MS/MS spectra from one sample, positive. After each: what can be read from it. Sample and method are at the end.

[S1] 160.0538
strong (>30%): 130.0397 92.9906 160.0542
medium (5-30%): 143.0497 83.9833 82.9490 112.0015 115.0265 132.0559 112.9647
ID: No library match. Formula: undetermined. Eluted at 10.0 min.

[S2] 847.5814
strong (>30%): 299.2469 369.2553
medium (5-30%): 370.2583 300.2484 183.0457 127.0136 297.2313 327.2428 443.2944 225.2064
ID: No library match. Formula: undetermined. Eluted at 7.1 min.

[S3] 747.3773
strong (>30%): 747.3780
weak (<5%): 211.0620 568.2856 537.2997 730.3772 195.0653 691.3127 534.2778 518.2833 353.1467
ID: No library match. Candidate ion formulas, none certain: C44H51N4O7+ (score 0.11, explains 90%). Losses from the precursor: C4H8 to 691.3127. Eluted at 5.5 min.

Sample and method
Species: Micrococcus sp.
MS platform: impact HD
Medium: TSB
Setting: human skin isolate
Material: culture extract of skin isolate
Extract: SPE HLB, 100% MeOH elution
Study: Human Skin Microbiome Isolates
Accession: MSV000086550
